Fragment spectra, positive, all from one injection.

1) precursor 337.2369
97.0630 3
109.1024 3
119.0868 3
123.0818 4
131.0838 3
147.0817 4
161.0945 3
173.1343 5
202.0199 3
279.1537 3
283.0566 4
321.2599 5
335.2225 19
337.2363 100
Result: Tentative composition C20H33O4+. Retention 5.7 min.

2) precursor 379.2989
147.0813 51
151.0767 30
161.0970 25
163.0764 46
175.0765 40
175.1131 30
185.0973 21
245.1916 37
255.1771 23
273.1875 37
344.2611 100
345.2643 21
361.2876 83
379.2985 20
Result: Tentative composition C22H39N2O3+. Retention 5.0 min.
Fragment ions: m/z 147.0813 C10H11O+; m/z 151.0767 C9H11O2+; m/z 161.0970 C11H13O+; m/z 163.0764 C10H11O2+; m/z 175.0765 C11H11O2+; m/z 175.1131 C12H15O+; m/z 185.0973 C13H13O+; m/z 245.1916 C17H25O+; m/z 344.2611 C22H34NO2+ (H2O + NH3 lost); m/z 361.2876 C22H37N2O2+ (H2O lost); m/z 379.2985 precursor

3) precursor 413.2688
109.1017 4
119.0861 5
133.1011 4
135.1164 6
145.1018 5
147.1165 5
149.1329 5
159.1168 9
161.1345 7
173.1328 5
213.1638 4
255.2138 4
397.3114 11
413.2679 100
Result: Tentative composition C24H38NaO4+. A better scan would help confirm this. Retention 5.8 min.
Fragment ions: m/z 109.1017 C8H13+; m/z 119.0861 C9H11+; m/z 133.1011 C10H13+; m/z 145.1018 C11H13+; m/z 149.1329 C11H17+; m/z 159.1168 C12H15+; m/z 161.1345 C12H17+; m/z 173.1328 C13H17+; m/z 255.2138 C19H27+; m/z 413.2679 precursor

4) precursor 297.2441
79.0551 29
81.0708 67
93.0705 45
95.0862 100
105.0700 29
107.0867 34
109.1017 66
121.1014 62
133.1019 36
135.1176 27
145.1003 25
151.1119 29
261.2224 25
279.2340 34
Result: A weak lead: FA 18:2;O, C18H32O3, [M+H]+. Retention 5.7 min.
Fragment ions: m/z 79.0551 C6H7+; m/z 81.0708 C6H9+; m/z 93.0705 C7H9+; m/z 95.0862 C7H11+; m/z 105.0700 C8H9+; m/z 107.0867 C8H11+; m/z 109.1017 C8H13+; m/z 121.1014 C9H13+; m/z 133.1019 C10H13+; m/z 135.1176 C10H15+; m/z 145.1003 C11H13+; m/z 151.1119 C10H15O+; m/z 261.2224 C18H29O+ (2 H2O lost); m/z 279.2340 C18H31O2+ (H2O lost)

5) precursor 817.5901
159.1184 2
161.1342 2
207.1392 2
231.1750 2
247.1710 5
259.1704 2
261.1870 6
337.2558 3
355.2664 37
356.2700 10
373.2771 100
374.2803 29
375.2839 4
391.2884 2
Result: Tentative composition C48H81O10+. A better scan would help confirm this. Retention 4.8 min.
Fragment ions: m/z 247.1710 C16H23O2+; m/z 261.1870 C17H25O2+; m/z 355.2664 C24H35O2+; m/z 373.2771 C24H37O3+
Ranked candidates for C24H40O5 [2M+H]+: cholic acid, CC(CCC(=O)O)C1CCC2C3C(O)CC4CC(O)CCC4(C)C3CC(O)C12C 0.30; not listed 0.70

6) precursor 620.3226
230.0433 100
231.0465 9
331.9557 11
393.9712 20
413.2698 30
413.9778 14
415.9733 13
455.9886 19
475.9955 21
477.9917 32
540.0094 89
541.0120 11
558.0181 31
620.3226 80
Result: Tentative composition C34H47NNaO8+. This ion alone may not settle the call. Much of the strong signal is not assigned to this ion. Retention 5.9 min.

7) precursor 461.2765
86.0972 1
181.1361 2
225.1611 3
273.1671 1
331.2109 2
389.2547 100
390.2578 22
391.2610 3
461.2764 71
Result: Tentatively CCCCCCOCCOCCOCCOCCOCCOCCOCCC(=O)O or a related isomer (C21H42O9, [M+Na]+). Retention 4.7 min.
Ranked candidates for C21H42O9 [M+Na]+: CCCCCCOCCOCCOCCOCCOCCOCCOCCC(=O)O 0.41; CC(O)COC(C)COC(C)COC(C)COC(C)COC(C)COCCC(=O)O 0.08; not listed 0.51

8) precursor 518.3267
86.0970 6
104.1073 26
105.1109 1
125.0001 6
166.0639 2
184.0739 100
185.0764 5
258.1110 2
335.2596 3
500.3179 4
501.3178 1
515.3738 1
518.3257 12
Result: Ion C26H49NO7P+, likely [M+H]+ of C26H48NO7P; structure open. Likely class: Glycerophospholipids. Retention 6.1 min.
Fragment ions: m/z 86.0970 C5H12N+; m/z 104.1073 C5H14NO+; m/z 125.0001 C2H6O4P+; m/z 518.3257 precursor

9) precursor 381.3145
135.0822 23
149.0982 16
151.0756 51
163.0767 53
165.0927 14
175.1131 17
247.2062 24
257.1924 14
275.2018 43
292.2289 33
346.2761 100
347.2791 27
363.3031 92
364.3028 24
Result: Tentative composition C22H41N2O3+. Retention 5.2 min.
Fragment ions: m/z 135.0822 C9H11O+; m/z 149.0982 C10H13O+; m/z 151.0756 C9H11O2+; m/z 163.0767 C10H11O2+; m/z 165.0927 C10H13O2+; m/z 175.1131 C12H15O+; m/z 247.2062 C17H27O+; m/z 292.2289 C18H30NO2+ (C4H11NO lost); m/z 346.2761 C22H36NO2+ (H2O + NH3 lost); m/z 363.3031 C22H39N2O2+ (H2O lost)

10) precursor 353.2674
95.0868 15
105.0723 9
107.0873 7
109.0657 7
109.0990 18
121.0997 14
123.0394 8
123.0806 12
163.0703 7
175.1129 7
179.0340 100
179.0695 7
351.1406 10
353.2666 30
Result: Tentative composition C21H37O4+. A better scan would help confirm this. Retention 6.3 min.

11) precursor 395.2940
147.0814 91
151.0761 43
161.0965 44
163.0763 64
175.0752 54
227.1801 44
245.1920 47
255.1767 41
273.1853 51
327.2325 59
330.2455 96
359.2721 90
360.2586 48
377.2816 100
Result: Ion C22H39N2O4+, likely [M+H]+ of C22H38N2O4; structure open. A better scan would help confirm this. Retention 4.9 min.
Fragment ions: m/z 147.0814 C10H11O+; m/z 151.0761 C9H11O2+; m/z 161.0965 C11H13O+; m/z 163.0763 C10H11O2+; m/z 175.0752 C11H11O2+; m/z 245.1920 C17H25O+; m/z 330.2455 C21H32NO2+ (CH7NO2 lost); m/z 359.2721 C22H35N2O2+ (2 H2O lost); m/z 377.2816 C22H37N2O3+ (H2O lost)

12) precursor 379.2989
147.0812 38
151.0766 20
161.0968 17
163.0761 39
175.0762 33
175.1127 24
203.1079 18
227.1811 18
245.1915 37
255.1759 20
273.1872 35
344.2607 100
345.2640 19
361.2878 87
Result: Tentative composition C22H39N2O3+. Retention 4.9 min.
Fragment ions: m/z 147.0812 C10H11O+; m/z 151.0766 C9H11O2+; m/z 161.0968 C11H13O+; m/z 163.0761 C10H11O2+; m/z 175.0762 C11H11O2+; m/z 175.1127 C12H15O+; m/z 203.1079 C13H15O2+; m/z 245.1915 C17H25O+; m/z 344.2607 C22H34NO2+ (H2O + NH3 lost); m/z 361.2878 C22H37N2O2+ (H2O lost)

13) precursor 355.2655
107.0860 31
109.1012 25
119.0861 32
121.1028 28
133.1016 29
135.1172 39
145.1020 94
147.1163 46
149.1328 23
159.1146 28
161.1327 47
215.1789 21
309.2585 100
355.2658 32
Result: Tentatively 12-Ketolithocholic acid, CC(CCC(=O)O)C1CCC2C3CCC4CC(O)CCC4(C)C3CC(=O)C12C (C24H38O4, [M+H-2H2O]+). Likely class: Steroids and steroid derivatives. Retention 5.8 min.
Fragment ions: m/z 107.0860 C8H11+; m/z 109.1012 C8H13+; m/z 119.0861 C9H11+; m/z 121.1028 C9H13+; m/z 133.1016 C10H13+; m/z 135.1172 C10H15+; m/z 145.1020 C11H13+; m/z 147.1163 C11H15+; m/z 149.1328 C11H17+; m/z 161.1327 C12H17+; m/z 215.1789 C16H23+; m/z 309.2585 C23H33+ (CH2O2 lost); m/z 355.2658 precursor
Ranked candidates for C24H38O4 [M+H-2H2O]+: 12-Ketolithocholic acid, CC(CCC(=O)O)C1CCC2C3CCC4CC(O)CCC4(C)C3CC(=O)C12C 0.67; not listed 0.33

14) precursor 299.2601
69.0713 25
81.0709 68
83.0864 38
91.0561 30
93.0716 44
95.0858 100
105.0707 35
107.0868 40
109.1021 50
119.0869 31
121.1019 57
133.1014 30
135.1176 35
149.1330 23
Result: A weak lead: FA 18:1;O, C18H34O3, [M+H]+. Retention 5.5 min.
Fragment ions: m/z 69.0713 C5H9+; m/z 81.0709 C6H9+; m/z 83.0864 C6H11+; m/z 91.0561 C7H7+; m/z 93.0716 C7H9+; m/z 95.0858 C7H11+; m/z 105.0707 C8H9+; m/z 107.0868 C8H11+; m/z 109.1021 C8H13+; m/z 119.0869 C9H11+; m/z 121.1019 C9H13+; m/z 133.1014 C10H13+; m/z 135.1176 C10H15+; m/z 149.1330 C11H17+

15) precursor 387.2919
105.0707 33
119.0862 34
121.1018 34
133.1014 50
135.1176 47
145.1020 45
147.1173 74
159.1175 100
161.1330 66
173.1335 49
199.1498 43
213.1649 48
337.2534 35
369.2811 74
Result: Tentatively COC(=O)CCC(C)C1CCC2C3C(O)C(O)C4CC(O)CCC4(C)C3CCC12C or a related isomer (C25H42O5, [M+H-2H2O]+). A better scan would help confirm this. Retention 5.6 min.
Fragment ions: m/z 105.0707 C8H9+; m/z 119.0862 C9H11+; m/z 121.1018 C9H13+; m/z 133.1014 C10H13+; m/z 135.1176 C10H15+; m/z 145.1020 C11H13+; m/z 147.1173 C11H15+; m/z 159.1175 C12H15+; m/z 161.1330 C12H17+; m/z 173.1335 C13H17+; m/z 199.1498 C15H19+; m/z 213.1649 C16H21+; m/z 337.2534 C24H33O+ (CH6O2 lost); m/z 369.2811 C25H37O2+ (H2O lost)
Ranked candidates: COC(=O)CCC(C)C1CCC2C3C(O)C(O)C4CC(O)CCC4(C)C3CCC12C as [M+H-2H2O]+ 0.19; COC(=O)CCC(C)C1CCC2C3C(O)CC4(O)CC(O)CCC4(C)C3CCC12C as [M+H-2H2O]+ 0.06; COC(=O)CCC(C)C1CCC2C3CC(=O)C4CC(O)CCC4(C)C3CCC12C as [M+H-H2O]+ 0.03; not listed 0.72

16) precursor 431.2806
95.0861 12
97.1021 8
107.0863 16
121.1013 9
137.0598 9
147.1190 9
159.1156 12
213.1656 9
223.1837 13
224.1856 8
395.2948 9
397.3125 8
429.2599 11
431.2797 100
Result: Likely cholic acid, CC(CCC(=O)O)C1CCC2C3C(O)CC4CC(O)CCC4(C)C3CC(O)C12C or a close isomer (C24H40O5, [M+Na]+). This ion alone may not settle the call. Retention 5.3 min.
Fragment ions: m/z 95.0861 C7H11+; m/z 97.1021 C7H13+; m/z 107.0863 C8H11+; m/z 121.1013 C9H13+; m/z 137.0598 C8H9O2+; m/z 213.1656 C16H21+; m/z 431.2797 precursor

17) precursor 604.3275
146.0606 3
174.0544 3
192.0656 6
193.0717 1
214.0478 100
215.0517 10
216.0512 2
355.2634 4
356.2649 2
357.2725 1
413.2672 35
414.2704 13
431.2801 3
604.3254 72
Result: Tentative composition C34H47NNaO7+. Retention 6.2 min.
Ranked candidates for C34H47NO7 [M+Na]+: CC(CCC(=O)O)C1CCC2C3C(O)CC4CC(OC(=O)CC5C(=O)Nc6ccccc65)CCC4(C)C3CC(O)C12C (in silico) 0.23; not listed 0.77

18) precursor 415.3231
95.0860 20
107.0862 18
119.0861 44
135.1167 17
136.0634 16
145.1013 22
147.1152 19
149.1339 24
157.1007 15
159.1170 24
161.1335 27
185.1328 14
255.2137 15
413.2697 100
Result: Composition C27H43O3+; not identified further. Likely class: Steroids and steroid derivatives. Retention 5.8 min.
Fragment ions: m/z 95.0860 C7H11+; m/z 107.0862 C8H11+; m/z 119.0861 C9H11+; m/z 135.1167 C10H15+; m/z 145.1013 C11H13+; m/z 147.1152 C11H15+; m/z 149.1339 C11H17+; m/z 157.1007 C12H13+; m/z 159.1170 C12H15+; m/z 161.1335 C12H17+; m/z 185.1328 C14H17+; m/z 255.2137 C19H27+
Ranked candidates for C27H46O5 [M+H-2H2O]+: 1beta,3alpha,7alpha-trihydroxy-5beta-cholestan-26-oic acid, CC(CCCC(C)C1CCC2C3C(O)CC4CC(O)CC(O)C4(C)C3CCC12C)C(=O)O 0.08; CC(CCCC(C)C1CC(O)C2C3C(O)CC4CC(O)CCC4(C)C3CCC12C)C(=O)O 0.05; not listed 0.87

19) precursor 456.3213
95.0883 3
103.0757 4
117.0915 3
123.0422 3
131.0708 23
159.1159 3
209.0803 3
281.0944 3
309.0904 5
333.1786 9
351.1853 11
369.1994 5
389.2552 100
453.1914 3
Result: Tentative composition C21H46NO9+. A better scan would help confirm this. Retention 4.8 min.
Fragment ions: m/z 103.0757 C5H11O2+; m/z 131.0708 C6H11O3+; m/z 389.2552 C20H37O7+ (CH9NO2 lost)

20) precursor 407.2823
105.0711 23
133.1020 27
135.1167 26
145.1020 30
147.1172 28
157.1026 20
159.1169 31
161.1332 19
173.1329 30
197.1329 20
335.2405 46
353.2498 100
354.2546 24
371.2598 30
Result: Ion C24H39O5+, likely [M+H]+ of C24H38O5; structure open. A better scan would help confirm this. Retention 5.3 min.
Fragment ions: m/z 105.0711 C8H9+; m/z 133.1020 C10H13+; m/z 135.1167 C10H15+; m/z 145.1020 C11H13+; m/z 147.1172 C11H15+; m/z 157.1026 C12H13+; m/z 159.1169 C12H15+; m/z 161.1332 C12H17+; m/z 173.1329 C13H17+; m/z 197.1329 C15H17+; m/z 335.2405 C24H31O+ (H8O4 lost); m/z 353.2498 C24H33O2+ (3 H2O lost); m/z 371.2598 C24H35O3+ (2 H2O lost)

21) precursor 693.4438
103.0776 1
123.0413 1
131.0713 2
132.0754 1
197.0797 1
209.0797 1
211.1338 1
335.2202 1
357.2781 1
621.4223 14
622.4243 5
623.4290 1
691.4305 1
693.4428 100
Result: Tentative composition C33H66NaO13+. This ion alone may not settle the call. Retention 6.0 min.
Fragment ions: m/z 123.0413 C5H8NaO2+; m/z 131.0713 C6H11O3+; m/z 693.4428 precursor

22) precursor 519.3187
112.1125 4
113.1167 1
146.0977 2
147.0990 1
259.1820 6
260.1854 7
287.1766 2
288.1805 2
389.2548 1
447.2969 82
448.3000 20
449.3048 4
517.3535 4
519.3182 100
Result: Ion C24H48NaO10+, likely [M+Na]+ of C24H48O10; structure open. Retention 5.1 min.
Ranked candidates for C24H48O10 [M+Na]+: CC(O)COC(C)COC(C)COC(C)COC(C)COC(C)COC(C)COCCC(=O)O 0.22; CC(O)COC(C)COC(C)COC(C)COC(C)COC(C)COC(C)COC(C)C(=O)O (in silico) 0.04; CCCCCCCOCCOCCOCCOCCOCCOCCOCCOCCC(=O)O 0.03; CC(CO)OCC(C)OCC(C)OCC(C)OCC(C)OCC(C)OCC(C)OCCC(=O)O (in silico) 0.03; not listed 0.68

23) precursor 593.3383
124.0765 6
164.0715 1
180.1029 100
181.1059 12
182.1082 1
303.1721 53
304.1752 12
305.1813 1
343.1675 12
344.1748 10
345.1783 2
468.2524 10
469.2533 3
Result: Ion C33H45N4O6+, likely [M+H]+ of C33H44N4O6; structure open. A better scan would help confirm this. Retention 5.4 min.
Fragment ions: m/z 124.0765 C7H10NO+; m/z 180.1029 C10H14NO2+; m/z 344.1748 C22H22N3O+
Ranked candidates for C33H44N4O6 [M+H]+: Urobilinogen, CCC1=C(C)C(Cc2[nH]c(Cc3[nH]c(CC4NC(=O)C(C)=C4CC)c(C)c3CCC(=O)O)c(CCC(=O)O)c2C)NC1=O 0.38; CCC1=C(C)C(Cc2[nH]c(Cc3[nH]c(CC4NC(=O)C(CC)=C4C)c(C)c3CCC(=O)O)c(CCC(=O)O)c2C)NC1=O 0.12; not listed 0.50

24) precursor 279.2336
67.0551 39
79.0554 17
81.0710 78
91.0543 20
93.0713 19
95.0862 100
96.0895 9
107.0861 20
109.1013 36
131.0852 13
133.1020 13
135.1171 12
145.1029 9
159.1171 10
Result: Likely the lipid FA 18:3 (C18H30O2, [M+H]+). Retention 5.1 min.
Fragment ions: m/z 67.0551 C5H7+; m/z 79.0554 C6H7+; m/z 81.0710 C6H9+; m/z 91.0543 C7H7+; m/z 93.0713 C7H9+; m/z 95.0862 C7H11+; m/z 107.0861 C8H11+; m/z 109.1013 C8H13+; m/z 131.0852 C10H11+; m/z 133.1020 C10H13+; m/z 135.1171 C10H15+; m/z 145.1029 C11H13+

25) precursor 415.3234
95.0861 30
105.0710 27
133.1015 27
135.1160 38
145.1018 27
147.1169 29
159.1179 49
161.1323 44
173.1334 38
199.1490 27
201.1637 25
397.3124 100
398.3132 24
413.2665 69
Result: Likely trihydroxycholestanoic acid, CC(CCCC(C)C1CCC2C3C(O)CC4CC(O)CCC4(C)C3CC(O)C12C)C(=O)O or a close isomer (C27H46O5, [M+H-2H2O]+). Likely class: Steroids and steroid derivatives. Retention 5.8 min.
Fragment ions: m/z 95.0861 C7H11+; m/z 105.0710 C8H9+; m/z 133.1015 C10H13+; m/z 135.1160 C10H15+; m/z 145.1018 C11H13+; m/z 147.1169 C11H15+; m/z 159.1179 C12H15+; m/z 161.1323 C12H17+; m/z 173.1334 C13H17+; m/z 199.1490 C15H19+; m/z 201.1637 C15H21+; m/z 397.3124 C27H41O2+ (H2O lost)
Ranked candidates for C27H46O5 [M+H-2H2O]+: trihydroxycholestanoic acid, CC(CCCC(C)C1CCC2C3C(O)CC4CC(O)CCC4(C)C3CC(O)C12C)C(=O)O 0.20; CC(CCCC(C)C1CC(O)C2C3C(O)CC4CC(O)CCC4(C)C3CCC12C)C(=O)O 0.06; CCC1C(O)C2C(CC(O)C3(C)C(C(C)CC(C)C(=O)O)CCC23)C2(C)CCC(O)CC12 0.04; not listed 0.70

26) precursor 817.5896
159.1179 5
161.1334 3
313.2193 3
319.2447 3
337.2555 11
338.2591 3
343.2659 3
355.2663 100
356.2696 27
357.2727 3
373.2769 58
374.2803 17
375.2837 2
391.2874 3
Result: Tentative composition C48H81O10+. A better scan would help confirm this. Retention 4.9 min.
Fragment ions: m/z 159.1179 C12H15+; m/z 355.2663 C24H35O2+; m/z 373.2769 C24H37O3+
Ranked candidates for C24H40O5 [2M+H]+: Muricholic acid, CC(CCC(=O)O)C1CCC2C3C(O)C(O)C4CC(O)CCC4(C)C3CCC12C 0.30; CC(CCC(=O)O)C1CCC2C3C(O)CC4CC(O)CCC4(C)C3C(O)CC12C 0.05; not listed 0.65

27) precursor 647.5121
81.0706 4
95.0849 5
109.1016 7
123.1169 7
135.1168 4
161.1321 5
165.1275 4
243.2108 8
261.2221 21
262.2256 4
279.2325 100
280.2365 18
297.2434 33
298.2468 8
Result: Tentative composition C36H71O9+. Retention 6.2 min.
Fragment ions: m/z 95.0849 C7H11+; m/z 109.1016 C8H13+; m/z 123.1169 C9H15+; m/z 161.1321 C12H17+; m/z 243.2108 C18H27+; m/z 261.2221 C18H29O+; m/z 279.2325 C18H31O2+; m/z 297.2434 C18H33O3+

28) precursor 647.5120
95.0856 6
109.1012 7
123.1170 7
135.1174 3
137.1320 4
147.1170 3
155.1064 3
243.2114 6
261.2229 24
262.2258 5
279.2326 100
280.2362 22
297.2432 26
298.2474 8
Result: Tentative composition C36H71O9+. Retention 6.1 min.
Fragment ions: m/z 95.0856 C7H11+; m/z 109.1012 C8H13+; m/z 123.1170 C9H15+; m/z 243.2114 C18H27+; m/z 261.2229 C18H29O+; m/z 279.2326 C18H31O2+; m/z 297.2432 C18H33O3+

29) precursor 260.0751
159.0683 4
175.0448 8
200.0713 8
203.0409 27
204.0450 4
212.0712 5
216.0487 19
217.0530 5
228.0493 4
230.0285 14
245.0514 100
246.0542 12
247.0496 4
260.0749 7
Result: Ion C14H14NO2S+, likely [M+H]+ of C14H13NO2S; structure open. Retention 6.0 min.
Fragment ions: m/z 200.0713 C12H10NO2+ (C2H4S lost); m/z 212.0712 C13H10NO2+ (CH4S lost); m/z 216.0487 C12H10NOS+ (C2H4O lost); m/z 230.0285 C12H8NO2S+ (C2H6 lost); m/z 260.0749 precursor

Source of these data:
Sample origin: Mus musculus
Instrument: maXis
Preparation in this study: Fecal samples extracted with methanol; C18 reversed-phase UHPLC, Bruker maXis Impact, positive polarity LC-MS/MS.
Extract: methanol
Material: feces
Method: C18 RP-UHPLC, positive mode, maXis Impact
Title: SEED Mouse Fecal
